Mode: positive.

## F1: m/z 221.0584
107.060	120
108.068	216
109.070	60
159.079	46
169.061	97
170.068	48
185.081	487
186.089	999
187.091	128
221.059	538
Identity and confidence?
Likely formula C10H9ClN4 ([M+H]+, ion C10H10ClN4+). This scan alone may not settle the call. It comes off at 61 s.
Ranked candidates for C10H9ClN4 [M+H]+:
4-N-(6-chloropyridazin-3-yl)benzene-1,4-diamine, Nc1ccc(Nc2ccc(Cl)nn2)cc1: 0.26
4-N-(5-chloropyrimidin-2-yl)benzene-1,4-diamine, Nc1ccc(Nc2ncc(Cl)cn2)cc1: 0.04
Nc1ccc(Nc2nccc(Cl)n2)cc1 (in silico): 0.03
something else: 0.67
Fragment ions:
107.060: C6H7N2+
185.081: C10H9N4+ (loss of HCl)
221.059: C10H10ClN4+ precursor

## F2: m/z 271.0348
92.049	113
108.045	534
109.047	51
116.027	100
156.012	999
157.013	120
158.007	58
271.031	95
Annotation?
Likely sulfamethizole, Cc1nnc(NS(=O)(=O)c2ccc(N)cc2)s1 (C9H10N4O2S2, [M+H]+). It comes off at 145 s.
Ranked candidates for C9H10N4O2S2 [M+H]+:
sulfamethizole, Cc1nnc(NS(=O)(=O)c2ccc(N)cc2)s1: 0.72
something else: 0.28
Fragment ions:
92.049: C6H6N+
108.045: C6H6NO+
116.027: C3H6N3S+
156.012: C6H6NO2S+
271.031: C9H11N4O2S2+ precursor

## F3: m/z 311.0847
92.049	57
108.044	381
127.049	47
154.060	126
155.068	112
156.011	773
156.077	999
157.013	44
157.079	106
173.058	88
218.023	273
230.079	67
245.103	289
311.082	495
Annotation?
Likely Sulfadimethoxine, COc1cc(NS(=O)(=O)c2ccc(N)cc2)nc(OC)n1 (C12H14N4O4S, [M+H]+). It comes off at 208 s.
Ranked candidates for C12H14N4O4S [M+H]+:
Sulfadimethoxine, COc1cc(NS(=O)(=O)c2ccc(N)cc2)nc(OC)n1: 0.79
sulphamoprine, COc1cc(OC)nc(NS(=O)(=O)c2ccc(N)cc2)n1: 0.09
Sulfadoxine, COc1ncnc(NS(=O)(=O)c2ccc(N)cc2)c1OC: 0.05
something else: 0.07
Fragment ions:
92.049: C6H6N+
108.044: C6H6NO+
127.049: C5H7N2O2+
154.060: C6H8N3O2+
156.011: C6H6NO2S+
156.077: C6H10N3O2+
218.023: C6H8N3O4S+ (loss of C6H7N)
245.103: C12H13N4O2+ (loss of H2O2S)
311.082: C12H15N4O4S+ precursor

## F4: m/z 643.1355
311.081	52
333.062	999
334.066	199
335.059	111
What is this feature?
Tentative composition C24H28N8NaO8S2+. It comes off at 209 s.

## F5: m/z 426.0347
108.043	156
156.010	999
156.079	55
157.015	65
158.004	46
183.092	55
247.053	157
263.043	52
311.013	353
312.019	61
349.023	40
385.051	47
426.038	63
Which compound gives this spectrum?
Likely formula C15H15N5O4S3 ([M+H]+, ion C15H16N5O4S3+). It comes off at 212 s.
Ranked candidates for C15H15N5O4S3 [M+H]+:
Cc1nnc(NS(=O)(=O)c2ccc(NS(=O)(=O)c3ccc(N)cc3)cc2)s1 (in silico): 0.23
something else: 0.77
Fragment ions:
156.010: C6H6NO2S+
156.079: C11H10N+
247.053: C12H11N2O2S+
311.013: C12H11N2O4S2+
426.038: C15H16N5O4S3+ precursor

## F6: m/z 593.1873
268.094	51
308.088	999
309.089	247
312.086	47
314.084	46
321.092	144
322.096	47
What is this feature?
Ranked ion formulas (unconfirmed): C28H33O14+ 0.40. It comes off at 274 s.

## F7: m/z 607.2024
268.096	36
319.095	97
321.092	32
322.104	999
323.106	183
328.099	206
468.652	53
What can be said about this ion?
Ranked ion formulas (unconfirmed): C29H35O14+ 0.38. It comes off at 275 s.

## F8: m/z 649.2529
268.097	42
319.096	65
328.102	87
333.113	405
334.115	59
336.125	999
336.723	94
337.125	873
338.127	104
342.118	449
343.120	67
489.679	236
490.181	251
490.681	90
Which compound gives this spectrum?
No confident match or formula. It comes off at 297 s.

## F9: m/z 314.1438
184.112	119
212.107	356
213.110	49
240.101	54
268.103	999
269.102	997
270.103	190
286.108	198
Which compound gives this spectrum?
Likely calcium adduct ion: CaC17H24NO2+. It comes off at 298 s.

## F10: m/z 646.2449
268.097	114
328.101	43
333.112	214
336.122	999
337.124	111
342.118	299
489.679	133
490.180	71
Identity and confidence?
Ranked ion formulas (unconfirmed): C39H36NO8+ 0.13. It comes off at 301 s.

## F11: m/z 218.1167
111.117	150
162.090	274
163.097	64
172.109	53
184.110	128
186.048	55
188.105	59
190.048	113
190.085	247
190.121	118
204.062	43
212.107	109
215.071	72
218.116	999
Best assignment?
Precursor loses CO to 190.121, C2H4 to 190.085, CH2O to 188.105, CH2O2 to 172.109. Ranked ion formulas (unconfirmed): C13H16NO2+ 0.86. Top candidate: [M+H]+ of C13H15NO2. Under C13H16NO2+: peaks explained: 190.121 C12H16NO+, 190.085 C11H12NO2+, 188.105 C12H14NO+, 162.090 C10H12NO+. It comes off at 303 s.

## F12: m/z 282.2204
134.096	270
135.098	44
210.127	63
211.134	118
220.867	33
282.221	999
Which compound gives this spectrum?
[M+H]+ of C20H27N; best candidate, uncertain: N-phenyl-4-(2,4,4-trimethylpentan-2-yl)aniline, CC(C)(C)CC(C)(C)c1ccc(Nc2ccccc2)cc1. It comes off at 456 s.
Ranked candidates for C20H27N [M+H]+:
N-phenyl-4-(2,4,4-trimethylpentan-2-yl)aniline, CC(C)(C)CC(C)(C)c1ccc(Nc2ccccc2)cc1: 0.52
something else: 0.48
Fragment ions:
134.096: C9H12N+
210.127: C15H16N+ (loss of C5H12)
282.221: C20H28N+ precursor

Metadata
Sample metadata: material: retention time standard mix; run type: standard
Project: 3D Nightshades Soils, Blanks, Standards
Keywords: Plants, Soil, Untargeted Metabolomics, Metabolomics
